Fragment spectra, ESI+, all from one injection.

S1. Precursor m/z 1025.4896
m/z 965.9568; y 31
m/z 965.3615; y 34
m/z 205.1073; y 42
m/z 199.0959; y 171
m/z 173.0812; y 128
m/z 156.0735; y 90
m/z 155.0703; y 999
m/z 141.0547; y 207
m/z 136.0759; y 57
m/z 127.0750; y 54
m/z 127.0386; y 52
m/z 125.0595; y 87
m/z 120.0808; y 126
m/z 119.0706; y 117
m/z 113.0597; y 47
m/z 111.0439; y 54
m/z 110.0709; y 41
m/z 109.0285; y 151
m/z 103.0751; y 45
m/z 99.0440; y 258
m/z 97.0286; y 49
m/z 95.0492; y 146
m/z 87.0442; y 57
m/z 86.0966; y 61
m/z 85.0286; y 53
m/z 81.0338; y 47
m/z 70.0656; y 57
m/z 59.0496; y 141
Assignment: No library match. No formula scored well. Small ions: 155.0703 C8H11O3+, 141.0547 C7H9O3+, 120.0808 C8H10N+, 119.0706 C5H11O3+, 109.0285 C6H5O2+, 95.0492 C6H7O+, 86.0966 C5H12N+, 59.0496 C3H7O+. Elutes at 5.7 min.

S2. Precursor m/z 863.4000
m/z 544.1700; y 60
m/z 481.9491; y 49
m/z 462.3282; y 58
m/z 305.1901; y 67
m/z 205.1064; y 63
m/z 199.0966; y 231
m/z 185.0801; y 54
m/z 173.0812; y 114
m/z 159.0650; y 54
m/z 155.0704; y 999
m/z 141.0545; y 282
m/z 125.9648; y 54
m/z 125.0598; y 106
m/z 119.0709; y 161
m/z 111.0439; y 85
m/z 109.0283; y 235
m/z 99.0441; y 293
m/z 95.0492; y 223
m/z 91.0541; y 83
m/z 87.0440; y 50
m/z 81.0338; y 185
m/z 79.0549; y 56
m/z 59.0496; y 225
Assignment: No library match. No formula scored well. Small ions: 155.0704 C8H11O3+, 125.0598 C7H9O2+, 119.0709 C5H11O3+, 99.0441 C5H7O2+, 91.0541 C7H7+, 81.0338 C5H5O+, 79.0549 C6H7+, 59.0496 C3H7O+. Elutes at 5.5 min.

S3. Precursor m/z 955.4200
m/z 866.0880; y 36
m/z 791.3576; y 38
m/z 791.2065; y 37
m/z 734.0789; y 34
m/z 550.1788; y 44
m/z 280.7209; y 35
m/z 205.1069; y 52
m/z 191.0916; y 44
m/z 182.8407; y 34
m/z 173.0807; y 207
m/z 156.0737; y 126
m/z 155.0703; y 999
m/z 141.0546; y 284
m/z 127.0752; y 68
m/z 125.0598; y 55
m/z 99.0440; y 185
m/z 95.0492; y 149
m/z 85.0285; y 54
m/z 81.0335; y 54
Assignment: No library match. No formula scored well. Small ions: 125.0598 C7H9O2+, 85.0285 C4H5O2+, 81.0335 C5H5O+. Elutes at 5.7 min.

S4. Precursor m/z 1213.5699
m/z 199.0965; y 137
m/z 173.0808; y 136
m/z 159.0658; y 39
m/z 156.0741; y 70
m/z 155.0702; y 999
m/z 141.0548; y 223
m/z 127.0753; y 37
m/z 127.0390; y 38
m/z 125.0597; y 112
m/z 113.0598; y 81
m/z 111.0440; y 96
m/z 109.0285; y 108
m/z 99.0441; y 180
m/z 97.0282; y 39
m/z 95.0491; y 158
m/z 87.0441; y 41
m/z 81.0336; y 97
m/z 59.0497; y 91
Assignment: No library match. No formula scored well. Small ions: 141.0548 C7H9O3+, 125.0597 C7H9O2+, 113.0598 C6H9O2+, 109.0285 C6H5O2+, 99.0441 C5H7O2+, 81.0336 C5H5O+, 59.0497 C3H7O+. Elutes at 5.6 min.

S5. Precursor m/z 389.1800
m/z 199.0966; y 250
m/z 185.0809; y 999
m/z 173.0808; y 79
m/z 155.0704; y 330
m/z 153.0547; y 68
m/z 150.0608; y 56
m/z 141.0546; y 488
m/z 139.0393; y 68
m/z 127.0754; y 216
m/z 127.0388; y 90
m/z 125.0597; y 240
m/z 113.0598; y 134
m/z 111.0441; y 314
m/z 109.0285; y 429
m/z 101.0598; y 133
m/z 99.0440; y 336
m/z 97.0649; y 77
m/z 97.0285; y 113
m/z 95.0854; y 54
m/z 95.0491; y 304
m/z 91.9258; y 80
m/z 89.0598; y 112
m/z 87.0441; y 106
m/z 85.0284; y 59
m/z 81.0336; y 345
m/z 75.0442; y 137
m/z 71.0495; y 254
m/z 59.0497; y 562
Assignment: Best ion formula, uncertain: C18H29O9+. This spectrum alone may not be enough to confirm it. Elutes at 5.6 min.
Ranked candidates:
  15% 1,4,7,14,17-pentaoxacyclotricosane-8,13,18,23-tetrone, O=C1CCCCC(=O)OCCOC(=O)CCCCC(=O)OCCOCCO1 as [M+H]+
  3% O=C(O)CCCCC(=O)OCCOCCOCCOC(=O)CCCCC(=O)O as [M+H-H2O]+
  82% none of these

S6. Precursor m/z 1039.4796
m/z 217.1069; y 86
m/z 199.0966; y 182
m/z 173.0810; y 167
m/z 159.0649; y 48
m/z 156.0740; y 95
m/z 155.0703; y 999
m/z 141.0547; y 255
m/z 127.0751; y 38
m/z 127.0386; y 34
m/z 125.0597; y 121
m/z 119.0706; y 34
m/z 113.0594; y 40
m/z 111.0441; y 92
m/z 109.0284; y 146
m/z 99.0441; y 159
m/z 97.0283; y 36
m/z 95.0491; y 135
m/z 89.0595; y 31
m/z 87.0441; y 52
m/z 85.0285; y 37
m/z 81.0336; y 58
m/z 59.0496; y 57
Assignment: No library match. No formula scored well. Small ions: 155.0703 C8H11O3+, 141.0547 C7H9O3+, 111.0441 C6H7O2+, 87.0441 C4H7O2+, 81.0336 C5H5O+, 59.0496 C3H7O+. Elutes at 5.7 min.

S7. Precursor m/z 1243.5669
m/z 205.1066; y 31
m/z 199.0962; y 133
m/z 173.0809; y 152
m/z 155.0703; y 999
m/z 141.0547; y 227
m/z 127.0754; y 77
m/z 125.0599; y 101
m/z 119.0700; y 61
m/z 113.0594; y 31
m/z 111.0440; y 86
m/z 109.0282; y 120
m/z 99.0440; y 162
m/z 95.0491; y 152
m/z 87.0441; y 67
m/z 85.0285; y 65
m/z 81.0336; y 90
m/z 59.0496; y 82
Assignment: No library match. No formula scored well. Small ions: 155.0703 C8H11O3+, 141.0547 C7H9O3+, 127.0754 C7H11O2+, 125.0599 C7H9O2+, 87.0441 C4H7O2+, 85.0285 C4H5O2+, 81.0336 C5H5O+, 59.0496 C3H7O+. Elutes at 5.6 min.

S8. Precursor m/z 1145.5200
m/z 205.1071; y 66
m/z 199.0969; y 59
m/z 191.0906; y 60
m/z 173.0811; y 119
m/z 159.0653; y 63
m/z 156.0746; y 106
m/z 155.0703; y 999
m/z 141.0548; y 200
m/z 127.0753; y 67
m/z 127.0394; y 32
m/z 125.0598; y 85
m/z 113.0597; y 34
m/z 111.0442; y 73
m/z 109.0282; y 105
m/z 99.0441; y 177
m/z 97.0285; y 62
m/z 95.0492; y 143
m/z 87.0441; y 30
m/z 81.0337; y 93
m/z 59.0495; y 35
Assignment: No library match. No formula scored well. Small ions: 141.0548 C7H9O3+, 125.0598 C7H9O2+, 111.0442 C6H7O2+, 99.0441 C5H7O2+, 97.0285 C5H5O2+, 95.0492 C6H7O+, 81.0337 C5H5O+. Elutes at 5.5 min.

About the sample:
Organism: Homo sapiens
Mass spectrometer: Q Exactive
Study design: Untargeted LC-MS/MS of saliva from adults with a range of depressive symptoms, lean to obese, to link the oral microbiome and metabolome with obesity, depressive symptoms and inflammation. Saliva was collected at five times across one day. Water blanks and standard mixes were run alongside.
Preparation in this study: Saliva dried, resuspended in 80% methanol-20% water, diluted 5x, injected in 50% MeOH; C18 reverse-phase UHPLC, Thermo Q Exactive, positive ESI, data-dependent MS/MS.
Sample: time: 12:00 h; material: saliva; extract: 80% methanol
Data set: SEED - Saliva Dataset
